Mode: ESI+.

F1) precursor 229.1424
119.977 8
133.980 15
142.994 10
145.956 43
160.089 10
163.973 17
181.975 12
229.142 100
Best ion formula, uncertain: C12H21O4+. Possibly formed in the source. It comes off at 709 s.

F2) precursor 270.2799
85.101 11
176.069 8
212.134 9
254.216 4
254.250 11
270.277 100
The ion is C17H36NO+. It comes off at 710 s.

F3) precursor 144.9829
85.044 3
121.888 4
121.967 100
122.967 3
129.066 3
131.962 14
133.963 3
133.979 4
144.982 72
Reads as inorganic or metal-containing ion. It comes off at 712 s.

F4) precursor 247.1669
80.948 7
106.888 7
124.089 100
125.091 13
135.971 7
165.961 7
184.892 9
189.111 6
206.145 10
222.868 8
Best ion formula, uncertain: C12H19N6+. This scan alone may not settle the call. Much of the strong signal is not assigned to this ion. It comes off at 712 s.

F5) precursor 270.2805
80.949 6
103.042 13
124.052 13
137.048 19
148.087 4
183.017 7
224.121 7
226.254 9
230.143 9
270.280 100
Best ion formula, uncertain: C17H36NO+. This scan alone may not settle the call. It comes off at 712 s.

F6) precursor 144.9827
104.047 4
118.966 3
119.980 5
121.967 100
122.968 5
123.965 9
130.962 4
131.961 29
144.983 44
Reads as inorganic or metal-containing ion. It comes off at 713 s.

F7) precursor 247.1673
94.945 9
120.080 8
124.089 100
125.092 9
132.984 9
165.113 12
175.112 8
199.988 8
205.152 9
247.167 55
Best ion formula, uncertain: C12H19N6+. This scan alone may not settle the call. Much of the strong signal is not assigned to this ion. It comes off at 714 s.

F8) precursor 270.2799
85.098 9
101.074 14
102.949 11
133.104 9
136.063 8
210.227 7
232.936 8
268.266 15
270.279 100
Best ion formula, uncertain: C17H36NO+. It comes off at 714 s.

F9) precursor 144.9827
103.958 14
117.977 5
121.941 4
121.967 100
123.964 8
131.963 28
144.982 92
Reads as inorganic or metal-containing ion. It comes off at 715 s.

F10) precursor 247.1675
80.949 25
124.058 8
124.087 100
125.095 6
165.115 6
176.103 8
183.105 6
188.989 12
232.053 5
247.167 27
Best ion formula, uncertain: C12H19N6+. This scan alone may not settle the call. It comes off at 715 s.
Fragment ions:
124.087: C6H10N3+
165.115: C8H13N4+ (C4H6N2 lost)
247.167: C12H19N6+ (precursor)

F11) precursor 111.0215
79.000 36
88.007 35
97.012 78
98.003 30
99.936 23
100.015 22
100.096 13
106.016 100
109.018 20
Best ion formula, uncertain: C2H8O3P+. This scan alone may not settle the call. Much of the strong signal is not assigned to this ion. It comes off at 717 s.

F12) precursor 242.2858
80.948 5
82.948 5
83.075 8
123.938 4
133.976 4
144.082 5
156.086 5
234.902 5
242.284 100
The ion is C16H36N+. This scan alone may not settle the call. It comes off at 721 s.

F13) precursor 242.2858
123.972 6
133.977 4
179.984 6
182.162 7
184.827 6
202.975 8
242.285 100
Best ion formula, uncertain: C16H36N+. This scan alone may not settle the call. It comes off at 723 s.

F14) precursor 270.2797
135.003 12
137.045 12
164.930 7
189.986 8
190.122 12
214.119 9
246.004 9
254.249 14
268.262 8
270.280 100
Best ion formula, uncertain: C17H36NO+. It comes off at 723 s.

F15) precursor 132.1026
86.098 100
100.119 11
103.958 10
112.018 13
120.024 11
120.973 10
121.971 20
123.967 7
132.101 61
Best ion formula, uncertain: C6H14NO2+. It comes off at 725 s.

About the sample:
Species: Mus musculus
Instrument: Bruker impact HD (Q-TOF)
Study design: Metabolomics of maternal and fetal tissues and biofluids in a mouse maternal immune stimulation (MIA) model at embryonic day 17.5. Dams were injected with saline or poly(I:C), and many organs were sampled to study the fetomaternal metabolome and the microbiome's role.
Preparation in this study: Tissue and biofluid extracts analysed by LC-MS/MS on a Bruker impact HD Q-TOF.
Sample metadata: time: embryonic day 17.5
Data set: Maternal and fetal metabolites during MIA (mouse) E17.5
